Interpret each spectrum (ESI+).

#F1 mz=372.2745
{"msms": [[161.0092, 10], [148.0680, 15], [147.0650, 18, "C6H11O4+"], [130.0579, 45], [129.0546, 100, "C6H9O3+"], [112.0473, 13], [111.0436, 46, "C6H7O2+"], [101.0594, 22, "C5H9O2+"], [88.1122, 27, "C5H14N+"], [71.0855, 20, "C5H11+"], [57.0696, 14, "C4H9+"]]}
-> Best ion formula, uncertain: C20H38NO5+. A better scan would help confirm this. Estimated probability 0.86. The spectrum may be mixed. Retention time: 341 s. Collision energy 30.

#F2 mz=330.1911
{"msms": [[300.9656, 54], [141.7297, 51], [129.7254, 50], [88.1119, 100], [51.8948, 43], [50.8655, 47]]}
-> Best ion formula, uncertain: C16H28NO6+. A better scan would help confirm this. Much of the strong signal is not assigned to this ion. The spectrum may be mixed. Retention time: 341 s. Collision energy 30.

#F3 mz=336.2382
{"msms": [[332.0124, 67], [274.8805, 87], [123.0806, 100, "C8H11O+"], [101.0600, 87, "C5H9O2+"], [88.1119, 86], [66.0401, 74], [57.0333, 90, "C3H5O+"]]}
-> Ion formula C16H34NO6+; adduct and structure open. A better scan would help confirm this. Estimated probability 0.95. The spectrum may be mixed. Retention time: 342 s. Collision energy 30.

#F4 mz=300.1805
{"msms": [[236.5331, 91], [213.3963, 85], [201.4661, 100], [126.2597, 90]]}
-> Best ion formula, uncertain: C15H26NO5+. Another ion of the same compound would help confirm this. Much of the strong signal is not assigned to this ion. Retention time: 342 s. Collision energy 30.

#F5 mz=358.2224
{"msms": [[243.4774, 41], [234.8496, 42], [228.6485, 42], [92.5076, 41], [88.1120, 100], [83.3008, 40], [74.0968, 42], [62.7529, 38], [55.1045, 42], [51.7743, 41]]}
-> Best ion formula, uncertain: C18H32NO6+. A better scan would help confirm this. Much of the strong signal is not assigned to this ion. The spectrum may be mixed. Retention time: 342 s. Collision energy 30.

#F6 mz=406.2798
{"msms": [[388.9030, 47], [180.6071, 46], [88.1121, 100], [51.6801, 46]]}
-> Best ion formula, uncertain: C20H40NO7+. Another ion of the same compound would help confirm this. Much of the strong signal is not assigned to this ion. The spectrum may be mixed. Retention time: 343 s. Collision energy 30.

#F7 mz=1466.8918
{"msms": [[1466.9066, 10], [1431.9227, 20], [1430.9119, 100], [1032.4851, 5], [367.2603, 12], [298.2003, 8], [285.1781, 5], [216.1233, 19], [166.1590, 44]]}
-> Neutral losses: HCl to 1430.9119. Low-mass fragments fit 166.1590 C11H20N+. Formula: undetermined. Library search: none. Retention time: 343 s. Collision energy 30.

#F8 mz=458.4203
{"msms": [[392.4803, 21], [240.9529, 29], [120.1376, 23], [88.1120, 100, "C5H14N+"], [50.0218, 23]]}
-> Best ion formula, uncertain: C27H56NO4+. A better scan would help confirm this. Estimated probability 0.71. The spectrum may be mixed. Retention time: 343 s. Collision energy 30.

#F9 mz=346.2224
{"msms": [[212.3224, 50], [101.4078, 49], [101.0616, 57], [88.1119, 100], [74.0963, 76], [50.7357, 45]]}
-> Best ion formula, uncertain: C17H32NO6+. A better scan would help confirm this. Much of the strong signal is not assigned to this ion. Retention time: 343 s. Collision energy 30.

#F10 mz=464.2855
{"msms": [[263.3112, 18], [256.0815, 20], [125.0855, 18], [88.1121, 22, "C5H14N+"], [84.9145, 19], [74.0965, 100, "C4H12N+"], [59.9929, 20]]}
-> Best ion formula, uncertain: C22H42NO9+. Another ion of the same compound would help confirm this. Estimated probability 0.83. Retention time: 344 s. Collision energy 30.

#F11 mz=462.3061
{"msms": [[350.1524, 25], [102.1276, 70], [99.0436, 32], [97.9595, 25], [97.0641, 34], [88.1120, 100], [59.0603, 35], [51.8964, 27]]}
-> Low-mass fragments fit 102.1276 C6H16N+, 99.0436 C5H7O2+, 88.1120 C5H14N+, 59.0603 C2H7N2+. Formula: undetermined. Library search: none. The spectrum may be mixed. Retention time: 344 s. Collision energy 30.

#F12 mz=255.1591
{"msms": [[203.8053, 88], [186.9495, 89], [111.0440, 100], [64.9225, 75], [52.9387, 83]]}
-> Best ion formula, uncertain: C14H23O4+. A better scan would help confirm this. Much of the strong signal is not assigned to this ion. The spectrum may be mixed. Retention time: 344 s. Collision energy 30.

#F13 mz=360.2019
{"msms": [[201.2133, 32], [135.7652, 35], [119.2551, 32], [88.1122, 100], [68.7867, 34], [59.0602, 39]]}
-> Best ion formula, uncertain: C17H30NO7+. A better scan would help confirm this. Much of the strong signal is not assigned to this ion. The spectrum may be mixed. Retention time: 344 s. Collision energy 30.

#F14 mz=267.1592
{"msms": [[169.0861, 100, "C9H13O3+ loss of C6H10O"], [121.1015, 43, "C9H13+"], [103.7133, 37], [103.5319, 37]]}
-> Ion formula C15H23O4+; adduct and structure open. A better scan would help confirm this. Estimated probability 0.97. Retention time: 344 s. Collision energy 30.

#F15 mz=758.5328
{"msms": [[758.5287, 3, "C41H77NO9P+ precursor"], [184.0732, 100, "C5H15NO4P+"], [86.0966, 2]]}
-> Best ion formula, uncertain: C41H77NO9P+. Retention time: 344 s. Collision energy 30.

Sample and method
Species: Caenorhabditis elegans
Instrument: Thermo Orbitrap ID-X Tribrid
Sample: medium: NGM plates with OP50, 51 mM NaCl; genotype: osm-8(dr170) mutant; time: day 1 adult; method: positive mode lipidomics, C18; material: whole worms (day 1 adults); chromatography: Reversed phase; Thermo Accucore Vanquish C18+ UHPLC (100 x 2.1mm, 1.5um)
Data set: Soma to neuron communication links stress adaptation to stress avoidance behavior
